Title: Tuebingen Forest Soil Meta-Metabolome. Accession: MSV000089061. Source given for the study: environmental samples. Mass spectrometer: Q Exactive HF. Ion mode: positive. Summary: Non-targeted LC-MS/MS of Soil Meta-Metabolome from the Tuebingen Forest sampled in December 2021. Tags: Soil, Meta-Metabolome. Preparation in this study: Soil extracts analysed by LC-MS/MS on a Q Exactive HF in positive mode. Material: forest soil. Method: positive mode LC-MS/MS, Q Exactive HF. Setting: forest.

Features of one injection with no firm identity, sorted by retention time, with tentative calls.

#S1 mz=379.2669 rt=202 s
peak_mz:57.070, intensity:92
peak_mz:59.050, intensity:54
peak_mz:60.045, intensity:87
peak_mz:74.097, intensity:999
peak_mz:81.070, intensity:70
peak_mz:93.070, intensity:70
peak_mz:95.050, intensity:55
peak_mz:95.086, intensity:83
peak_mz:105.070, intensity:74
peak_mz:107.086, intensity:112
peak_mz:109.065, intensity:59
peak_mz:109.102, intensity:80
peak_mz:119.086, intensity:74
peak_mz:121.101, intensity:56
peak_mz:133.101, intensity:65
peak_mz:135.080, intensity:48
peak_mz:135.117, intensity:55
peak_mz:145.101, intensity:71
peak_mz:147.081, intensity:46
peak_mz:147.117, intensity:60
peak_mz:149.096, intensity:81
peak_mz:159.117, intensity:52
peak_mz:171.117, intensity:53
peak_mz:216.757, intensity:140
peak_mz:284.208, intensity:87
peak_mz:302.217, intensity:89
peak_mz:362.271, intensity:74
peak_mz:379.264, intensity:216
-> Ion formula probably C22H36NO4+. What was isolated is the M+1 isotope of that ion.

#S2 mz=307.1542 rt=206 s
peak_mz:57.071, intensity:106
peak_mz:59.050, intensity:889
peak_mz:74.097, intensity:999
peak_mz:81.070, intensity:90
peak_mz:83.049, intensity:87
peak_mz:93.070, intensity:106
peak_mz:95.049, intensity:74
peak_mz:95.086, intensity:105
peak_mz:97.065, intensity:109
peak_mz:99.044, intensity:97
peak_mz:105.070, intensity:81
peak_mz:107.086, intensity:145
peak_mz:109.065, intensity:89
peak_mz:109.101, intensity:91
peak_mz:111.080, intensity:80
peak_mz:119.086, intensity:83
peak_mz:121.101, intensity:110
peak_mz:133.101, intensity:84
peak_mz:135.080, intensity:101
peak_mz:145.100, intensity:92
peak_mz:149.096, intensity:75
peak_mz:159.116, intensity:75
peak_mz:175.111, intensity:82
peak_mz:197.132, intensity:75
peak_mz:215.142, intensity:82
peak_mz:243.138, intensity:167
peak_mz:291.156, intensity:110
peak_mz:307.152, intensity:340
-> Ion C17H23O5+, likely [M+H]+ of C17H22O5; structure open.
Chance of each structure for C17H22O5 [M+H]+: Tenulin, CC1CC2OC(=O)C3(C)C2C(OC3(C)O)C2(C)C(=O)C=CC12 (0.11) | CC1CCC23C4C(=O)OC2(C1)OC1OC(=O)C4C1(C)C3(C)C (0.05) | CC1CCC2C(=C3CC3)C(=O)OC3OC4(C)CCC1C32OO4 (0.04) | something else (0.80)
Peak assignments: 57.071 C4H9+ | 59.050 C3H7O+ | 81.070 C6H9+ | 83.049 C5H7O+ | 93.070 C7H9+ | 95.049 C6H7O+ | 95.086 C7H11+ | 97.065 C6H9O+ | 99.044 C5H7O2+ | 105.070 C8H9+ | 107.086 C8H11+ | 109.065 C7H9O+ | 109.101 C8H13+ | 111.080 C7H11O+ | 119.086 C9H11+ | 135.080 C9H11O+ | 197.132 C15H17+ | 243.138 C16H19O2+ (CH2O2 + H2O lost) | 307.152 precursor

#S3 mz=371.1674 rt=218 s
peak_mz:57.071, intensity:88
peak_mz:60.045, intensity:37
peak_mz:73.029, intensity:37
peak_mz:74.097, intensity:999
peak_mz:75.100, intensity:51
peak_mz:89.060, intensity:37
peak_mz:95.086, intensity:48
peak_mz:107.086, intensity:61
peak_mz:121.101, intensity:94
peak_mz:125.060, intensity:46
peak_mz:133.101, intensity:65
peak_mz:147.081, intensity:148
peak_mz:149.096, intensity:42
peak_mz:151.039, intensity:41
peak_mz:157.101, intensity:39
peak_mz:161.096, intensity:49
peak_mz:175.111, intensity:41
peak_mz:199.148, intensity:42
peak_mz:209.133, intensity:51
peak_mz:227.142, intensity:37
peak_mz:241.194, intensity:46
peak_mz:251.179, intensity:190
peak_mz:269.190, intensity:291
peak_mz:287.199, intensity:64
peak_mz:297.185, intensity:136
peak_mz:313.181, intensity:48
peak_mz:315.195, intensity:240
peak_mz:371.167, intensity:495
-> By mass alone: 107.086 C8H11+.

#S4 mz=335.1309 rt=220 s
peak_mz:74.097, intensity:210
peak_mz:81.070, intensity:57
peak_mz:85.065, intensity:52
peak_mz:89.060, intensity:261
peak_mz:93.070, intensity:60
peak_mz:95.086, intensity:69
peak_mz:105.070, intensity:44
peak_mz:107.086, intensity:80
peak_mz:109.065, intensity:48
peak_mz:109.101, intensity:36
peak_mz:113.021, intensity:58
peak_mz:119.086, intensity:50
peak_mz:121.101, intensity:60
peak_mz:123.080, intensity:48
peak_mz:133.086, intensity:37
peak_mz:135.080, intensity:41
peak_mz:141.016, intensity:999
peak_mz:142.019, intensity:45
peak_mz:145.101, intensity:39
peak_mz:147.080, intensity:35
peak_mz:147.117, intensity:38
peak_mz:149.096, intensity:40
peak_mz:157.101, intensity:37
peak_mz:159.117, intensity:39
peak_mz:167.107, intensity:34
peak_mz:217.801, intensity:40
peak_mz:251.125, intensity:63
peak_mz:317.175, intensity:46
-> By mass alone: 119.086 C9H11+, 107.086 C8H11+, 95.086 C7H11+, 93.070 C7H9+, 89.060 C4H9O2+, 85.065 C5H9O+, 81.070 C6H9+. Possible markers: 89.060 (polyethylene glycol unit).

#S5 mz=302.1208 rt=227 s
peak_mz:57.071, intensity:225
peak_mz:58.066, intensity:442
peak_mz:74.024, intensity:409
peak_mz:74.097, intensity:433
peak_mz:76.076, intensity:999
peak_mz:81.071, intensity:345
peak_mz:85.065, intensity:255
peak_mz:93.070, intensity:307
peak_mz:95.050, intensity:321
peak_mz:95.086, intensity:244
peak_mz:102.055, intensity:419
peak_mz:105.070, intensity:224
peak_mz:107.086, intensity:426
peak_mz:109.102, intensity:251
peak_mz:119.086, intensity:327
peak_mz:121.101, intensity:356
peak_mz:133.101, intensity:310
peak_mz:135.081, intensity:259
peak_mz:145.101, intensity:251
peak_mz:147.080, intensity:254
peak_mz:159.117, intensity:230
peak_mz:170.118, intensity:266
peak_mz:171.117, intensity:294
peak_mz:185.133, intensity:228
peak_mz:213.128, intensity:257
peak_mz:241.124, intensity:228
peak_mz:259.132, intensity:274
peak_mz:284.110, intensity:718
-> Ion formula probably C17H20NO2S+.
Peak assignments: 57.071 C4H9+ | 58.066 C3H8N+ | 74.024 C2H4NO2+ | 74.097 C4H12N+ | 76.076 C3H10NO+ | 81.071 C6H9+ | 85.065 C5H9O+ | 93.070 C7H9+ | 95.050 C6H7O+ | 95.086 C7H11+ | 102.055 C4H8NO2+ | 105.070 C8H9+ | 107.086 C8H11+ | 109.102 C8H13+ | 119.086 C9H11+ | 135.081 C9H11O+ | 170.118 C9H16NO2+ | 185.133 C14H17+ | 213.128 C15H17O+ (C2H3NOS lost) | 284.110 C17H18NOS+ (H2O lost)

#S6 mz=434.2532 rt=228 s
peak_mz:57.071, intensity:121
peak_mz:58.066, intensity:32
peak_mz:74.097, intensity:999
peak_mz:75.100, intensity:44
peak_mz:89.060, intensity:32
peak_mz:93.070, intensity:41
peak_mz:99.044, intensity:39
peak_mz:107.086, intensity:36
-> Tentative formulas, best first: C24H36NO6+ (73% of fragment height). Assuming C24H36NO6+: assigned ions: 93.070 C7H9+, 57.071 C4H9+.

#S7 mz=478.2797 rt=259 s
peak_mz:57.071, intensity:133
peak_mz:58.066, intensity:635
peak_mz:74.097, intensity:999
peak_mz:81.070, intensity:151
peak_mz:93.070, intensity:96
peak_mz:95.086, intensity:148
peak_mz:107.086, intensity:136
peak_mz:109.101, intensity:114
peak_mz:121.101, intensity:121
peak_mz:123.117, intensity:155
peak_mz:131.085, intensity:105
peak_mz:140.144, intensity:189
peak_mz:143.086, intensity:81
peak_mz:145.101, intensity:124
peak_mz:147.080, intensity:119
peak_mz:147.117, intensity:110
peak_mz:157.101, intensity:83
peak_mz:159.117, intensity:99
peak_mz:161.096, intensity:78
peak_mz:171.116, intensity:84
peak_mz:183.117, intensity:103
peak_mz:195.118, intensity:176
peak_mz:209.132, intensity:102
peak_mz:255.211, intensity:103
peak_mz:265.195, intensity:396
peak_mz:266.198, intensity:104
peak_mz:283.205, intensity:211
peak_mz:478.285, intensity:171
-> Ion formula probably C26H40NO7+.
Peak assignments: 57.071 C4H9+ | 58.066 C3H8N+ | 74.097 C4H12N+ | 81.070 C6H9+ | 93.070 C7H9+ | 95.086 C7H11+ | 107.086 C8H11+ | 109.101 C8H13+ | 140.144 C9H18N+ | 143.086 C11H11+ | 161.096 C11H13O+ | 183.117 C14H15+ | 195.118 C15H15+ | 209.132 C16H17+ | 255.211 C19H27+ | 265.195 C20H25+ | 283.205 C20H27O+ | 478.285 precursor

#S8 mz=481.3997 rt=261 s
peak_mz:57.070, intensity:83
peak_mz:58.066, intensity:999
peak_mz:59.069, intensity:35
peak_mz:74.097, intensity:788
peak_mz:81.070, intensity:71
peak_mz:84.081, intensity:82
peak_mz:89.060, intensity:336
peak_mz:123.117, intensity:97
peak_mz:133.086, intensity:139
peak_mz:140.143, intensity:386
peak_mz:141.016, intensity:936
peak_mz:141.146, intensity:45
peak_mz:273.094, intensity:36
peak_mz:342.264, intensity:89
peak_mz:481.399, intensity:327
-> Tentatively Bis(2,2,6,6-tetramethyl-4-piperidyl)sebacate, CC1(C)CC(OC(=O)CCCCCCCCC(=O)OC2CC(C)(C)NC(C)(C)C2)CC(C)(C)N1 (C28H52N2O4, [M+H]+). Class: Fatty Acyls. This scan alone may not settle the call.
Chance of each structure for C28H52N2O4 [M+H]+: Bis(2,2,6,6-tetramethyl-4-piperidyl)sebacate, CC1(C)CC(OC(=O)CCCCCCCCC(=O)OC2CC(C)(C)NC(C)(C)C2)CC(C)(C)N1 (0.70) | something else (0.30)
Peak assignments: 57.070 C4H9+ | 58.066 C3H8N+ | 74.097 C4H12N+ | 81.070 C6H9+ | 84.081 C5H10N+ | 140.143 C9H18N+ | 342.264 C19H36NO4+ | 481.399 precursor

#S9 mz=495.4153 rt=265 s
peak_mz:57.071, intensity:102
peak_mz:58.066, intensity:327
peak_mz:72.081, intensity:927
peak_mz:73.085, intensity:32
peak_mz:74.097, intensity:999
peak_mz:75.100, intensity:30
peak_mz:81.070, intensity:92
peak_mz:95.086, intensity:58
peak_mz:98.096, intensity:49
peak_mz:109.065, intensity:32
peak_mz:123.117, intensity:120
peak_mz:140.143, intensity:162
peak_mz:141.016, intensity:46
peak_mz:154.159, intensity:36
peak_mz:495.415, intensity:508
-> Ion formula probably C29H55N2O4+.
Chance of each structure for C29H54N2O4 [M+H]+: CN1C(C)(C)CC(OC(=O)CCCCCCCCC(=O)OC2CC(C)(C)NC(C)(C)C2)CC1(C)C (in silico) (0.05) | bis(2,2,6,6-tetramethylpiperidin-4-yl) 2-methyldecanedioate, CC(CCCCCCCC(=O)OC1CC(C)(C)NC(C)(C)C1)C(=O)OC1CC(C)(C)NC(C)(C)C1 (0.05) | bis(2,2,6,6-tetramethylpiperidin-4-yl) undecanedioate, CC1(C)CC(OC(=O)CCCCCCCCCC(=O)OC2CC(C)(C)NC(C)(C)C2)CC(C)(C)N1 (in silico) (0.03) | something else (0.87)
Peak assignments: 57.071 C4H9+ | 58.066 C3H8N+ | 72.081 C4H10N+ | 74.097 C4H12N+ | 81.070 C6H9+ | 95.086 C7H11+ | 98.096 C6H12N+ | 140.143 C9H18N+ | 495.415 precursor

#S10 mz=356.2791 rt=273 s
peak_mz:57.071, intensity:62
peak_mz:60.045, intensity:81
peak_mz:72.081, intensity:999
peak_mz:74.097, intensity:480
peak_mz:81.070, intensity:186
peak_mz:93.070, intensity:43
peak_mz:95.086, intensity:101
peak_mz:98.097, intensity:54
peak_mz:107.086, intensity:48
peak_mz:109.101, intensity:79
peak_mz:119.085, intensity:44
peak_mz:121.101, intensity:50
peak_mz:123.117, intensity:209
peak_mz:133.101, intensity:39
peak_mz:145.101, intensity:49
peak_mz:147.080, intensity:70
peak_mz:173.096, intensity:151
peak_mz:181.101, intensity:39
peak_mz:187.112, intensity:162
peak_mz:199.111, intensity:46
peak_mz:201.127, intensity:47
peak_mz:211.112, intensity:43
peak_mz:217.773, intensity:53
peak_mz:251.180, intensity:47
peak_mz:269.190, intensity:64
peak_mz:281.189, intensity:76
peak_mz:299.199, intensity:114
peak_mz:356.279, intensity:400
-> Tentatively COC(=O)CCCCCCCC(=O)OC1CC(C)(C)N(C)C(C)(C)C1 or a related isomer (C20H37NO4, [M+H]+). Class: Fatty Acyls.
Chance of each structure for C20H37NO4 [M+H]+: CN1C(C)(C)CC(OC(=O)CCCCCCCCC(=O)O)CC1(C)C (0.29) | COC(=O)CCCCCCCC(=O)OC1CC(C)(C)N(C)C(C)(C)C1 (0.14) | CN1C(C)(C)CCC(OC(=O)CCCCCCCCC(=O)O)C1(C)C (0.06) | CN1CCC(OC(=O)CCCCCCCCC(=O)O)C(C)(C)C1(C)C (0.04) | 2-(1,2,2,6,6-pentamethylpiperidin-4-yl)decanedioic acid, CN1C(C)(C)CC(C(CCCCCCCC(=O)O)C(=O)O)CC1(C)C (0.03) | something else (0.44)
Peak assignments: 57.071 C4H9+ | 60.045 C2H6NO+ | 72.081 C4H10N+ | 74.097 C4H12N+ | 81.070 C6H9+ | 93.070 C7H9+ | 95.086 C7H11+ | 98.097 C6H12N+ | 107.086 C8H11+ | 109.101 C8H13+ | 119.085 C9H11+ | 173.096 C12H13O+ | 187.112 C13H15O+ | 356.279 precursor

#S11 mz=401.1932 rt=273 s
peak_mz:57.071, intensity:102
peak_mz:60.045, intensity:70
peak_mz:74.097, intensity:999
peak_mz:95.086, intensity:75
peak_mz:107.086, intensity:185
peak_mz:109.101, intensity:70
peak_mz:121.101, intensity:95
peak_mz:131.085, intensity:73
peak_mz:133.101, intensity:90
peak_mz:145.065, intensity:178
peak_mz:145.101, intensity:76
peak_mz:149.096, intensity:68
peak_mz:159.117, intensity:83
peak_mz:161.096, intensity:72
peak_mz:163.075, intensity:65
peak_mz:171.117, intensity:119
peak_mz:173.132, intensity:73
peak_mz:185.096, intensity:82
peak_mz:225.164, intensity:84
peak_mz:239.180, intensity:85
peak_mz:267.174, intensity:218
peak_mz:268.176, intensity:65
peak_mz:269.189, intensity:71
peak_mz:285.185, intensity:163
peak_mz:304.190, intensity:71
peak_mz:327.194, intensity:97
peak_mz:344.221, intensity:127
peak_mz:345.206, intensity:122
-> Ion formula probably C21H30NaO6+. Another ion of the same compound would help confirm this. Much of the strong signal is not assigned to this ion.

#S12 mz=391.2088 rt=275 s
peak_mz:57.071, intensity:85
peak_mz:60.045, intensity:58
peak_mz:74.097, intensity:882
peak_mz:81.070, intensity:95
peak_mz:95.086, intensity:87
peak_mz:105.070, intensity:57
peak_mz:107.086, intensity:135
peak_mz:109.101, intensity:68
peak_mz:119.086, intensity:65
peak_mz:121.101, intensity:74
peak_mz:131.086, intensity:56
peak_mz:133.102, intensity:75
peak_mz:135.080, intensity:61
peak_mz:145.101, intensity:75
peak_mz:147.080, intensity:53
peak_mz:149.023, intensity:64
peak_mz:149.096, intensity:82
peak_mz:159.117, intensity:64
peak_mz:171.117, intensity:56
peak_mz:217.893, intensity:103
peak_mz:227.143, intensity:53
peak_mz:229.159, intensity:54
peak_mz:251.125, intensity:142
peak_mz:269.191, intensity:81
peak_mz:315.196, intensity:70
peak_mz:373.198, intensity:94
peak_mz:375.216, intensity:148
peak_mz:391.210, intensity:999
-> Ion C20H32NaO6+, likely [M+Na]+ of C20H32O6; structure open.

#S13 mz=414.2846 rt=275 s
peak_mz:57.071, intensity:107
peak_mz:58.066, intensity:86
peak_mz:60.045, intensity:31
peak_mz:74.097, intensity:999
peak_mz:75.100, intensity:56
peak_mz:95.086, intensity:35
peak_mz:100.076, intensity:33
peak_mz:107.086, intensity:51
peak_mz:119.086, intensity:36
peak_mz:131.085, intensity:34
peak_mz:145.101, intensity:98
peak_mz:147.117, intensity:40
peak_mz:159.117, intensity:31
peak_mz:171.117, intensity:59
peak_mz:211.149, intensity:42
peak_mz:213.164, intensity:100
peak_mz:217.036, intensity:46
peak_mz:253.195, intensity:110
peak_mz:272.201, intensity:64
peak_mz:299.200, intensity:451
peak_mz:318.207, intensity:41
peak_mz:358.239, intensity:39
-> Ion formula probably C22H40NO6+.
Peak assignments: 57.071 C4H9+ | 107.086 C8H11+ | 211.149 C16H19+ | 213.164 C16H21+ | 253.195 C19H25+ | 299.200 C20H27O2+ | 318.207 C19H28NO3+ (C3H12O3 lost)

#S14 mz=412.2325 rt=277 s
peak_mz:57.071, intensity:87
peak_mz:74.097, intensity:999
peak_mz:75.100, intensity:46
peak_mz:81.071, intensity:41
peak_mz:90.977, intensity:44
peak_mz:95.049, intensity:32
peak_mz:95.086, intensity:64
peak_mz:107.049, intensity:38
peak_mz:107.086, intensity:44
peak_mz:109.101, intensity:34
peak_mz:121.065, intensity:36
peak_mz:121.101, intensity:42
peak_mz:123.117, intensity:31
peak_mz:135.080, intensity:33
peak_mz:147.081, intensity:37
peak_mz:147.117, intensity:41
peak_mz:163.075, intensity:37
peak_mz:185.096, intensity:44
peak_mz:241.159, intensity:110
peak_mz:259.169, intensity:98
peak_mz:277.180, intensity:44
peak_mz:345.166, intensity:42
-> Ion formula probably C21H34NO7+.
Peak assignments: 57.071 C4H9+ | 74.097 C4H12N+ | 81.071 C6H9+ | 95.086 C7H11+ | 107.086 C8H11+ | 185.096 C13H13O+ | 259.169 C17H23O2+ | 277.180 C17H25O3+

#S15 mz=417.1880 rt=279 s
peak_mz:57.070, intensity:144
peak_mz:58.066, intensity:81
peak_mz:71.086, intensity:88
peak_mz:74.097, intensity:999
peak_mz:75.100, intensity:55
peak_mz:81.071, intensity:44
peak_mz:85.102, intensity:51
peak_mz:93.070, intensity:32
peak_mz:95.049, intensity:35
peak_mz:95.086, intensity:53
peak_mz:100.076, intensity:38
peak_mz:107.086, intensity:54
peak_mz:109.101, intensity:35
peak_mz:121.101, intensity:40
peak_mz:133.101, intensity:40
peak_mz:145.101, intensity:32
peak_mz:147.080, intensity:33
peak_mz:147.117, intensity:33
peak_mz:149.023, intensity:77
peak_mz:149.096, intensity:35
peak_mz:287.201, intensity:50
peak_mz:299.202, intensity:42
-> The ion is C21H30NaO7+. Another ion of the same compound would help confirm this. Much of the strong signal is not assigned to this ion.
